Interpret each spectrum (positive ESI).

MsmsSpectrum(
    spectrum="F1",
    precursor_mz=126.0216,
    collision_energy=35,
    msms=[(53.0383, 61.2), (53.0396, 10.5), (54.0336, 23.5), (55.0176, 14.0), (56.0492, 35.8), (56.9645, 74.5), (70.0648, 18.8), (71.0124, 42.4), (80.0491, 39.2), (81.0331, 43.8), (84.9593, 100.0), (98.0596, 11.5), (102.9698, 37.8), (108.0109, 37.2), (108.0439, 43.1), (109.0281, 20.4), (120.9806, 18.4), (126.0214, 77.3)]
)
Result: The ion is C2H8NO3S+. The spectrum may be mixed. Eluted at 9.5 min.

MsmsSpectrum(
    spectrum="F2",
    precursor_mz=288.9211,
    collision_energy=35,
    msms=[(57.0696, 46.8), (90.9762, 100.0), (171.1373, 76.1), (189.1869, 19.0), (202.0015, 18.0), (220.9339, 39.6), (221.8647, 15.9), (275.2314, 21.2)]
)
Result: No confident formula. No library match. Eluted at 9.5 min.

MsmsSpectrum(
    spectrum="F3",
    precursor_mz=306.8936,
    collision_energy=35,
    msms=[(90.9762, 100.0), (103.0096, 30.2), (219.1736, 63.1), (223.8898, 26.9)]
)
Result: Reads as inorganic or metal-containing ion. A better scan would help confirm this. Estimated probability 0.78. Eluted at 9.5 min.

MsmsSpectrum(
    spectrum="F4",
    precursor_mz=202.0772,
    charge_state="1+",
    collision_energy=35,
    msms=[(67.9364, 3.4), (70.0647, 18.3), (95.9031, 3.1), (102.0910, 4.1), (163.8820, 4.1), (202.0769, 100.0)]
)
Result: No confident formula. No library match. Eluted at 9.5 min.

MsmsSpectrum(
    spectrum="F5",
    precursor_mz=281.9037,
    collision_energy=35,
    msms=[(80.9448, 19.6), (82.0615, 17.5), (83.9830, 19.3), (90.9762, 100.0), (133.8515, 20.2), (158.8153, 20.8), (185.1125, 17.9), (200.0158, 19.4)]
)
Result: Reads as inorganic or metal-containing ion. Estimated probability 0.65. Eluted at 9.5 min.

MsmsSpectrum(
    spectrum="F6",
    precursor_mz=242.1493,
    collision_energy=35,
    msms=[(75.9743, 59.3), (86.0594, 78.8, "C4H8NO+ (C7H12N2O2 lost)"), (155.1432, 48.1, "C10H19O+ (CHN3O2 lost)"), (164.8878, 49.6), (174.1971, 49.9), (225.1230, 100.0, "C11H17N2O3+ (NH3 lost)")]
)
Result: Best ion formula, uncertain: C11H20N3O3+. Estimated probability 0.58. The spectrum may be mixed. Eluted at 9.5 min.
Possible structures for C11H19N3O3 [M+H]+ (probability): 4-[(2,5-dioxo-1-propan-2-ylpyrrolidin-3-yl)amino]butanamide, CC(C)N1C(=O)CC(NCCCC(N)=O)C1=O, p=0.12; something else, p=0.88

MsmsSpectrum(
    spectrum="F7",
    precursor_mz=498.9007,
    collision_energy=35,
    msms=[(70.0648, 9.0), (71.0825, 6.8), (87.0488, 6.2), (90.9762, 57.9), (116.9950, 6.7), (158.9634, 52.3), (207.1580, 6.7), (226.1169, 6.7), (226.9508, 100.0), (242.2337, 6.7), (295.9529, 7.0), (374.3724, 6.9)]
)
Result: Probably not a sample metabolite as such: salt cluster ion, C7H3O10F6Na6+. Estimated probability 0.96. Eluted at 9.5 min.

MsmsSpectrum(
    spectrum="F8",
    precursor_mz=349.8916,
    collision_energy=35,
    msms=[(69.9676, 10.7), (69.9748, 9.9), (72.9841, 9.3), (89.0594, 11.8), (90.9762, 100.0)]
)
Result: Reads as inorganic or metal-containing ion. Estimated probability 0.65. Eluted at 9.5 min.

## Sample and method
Source: Homo sapiens
MS platform: Obitrap ID-X Tribrid
Sample: decomposition stage: Skeletonised; clinical group: deceased body donor; material: tibial bone; method: HILIC, positive ESI, metabolomics; time: 872 days post-mortem
Project: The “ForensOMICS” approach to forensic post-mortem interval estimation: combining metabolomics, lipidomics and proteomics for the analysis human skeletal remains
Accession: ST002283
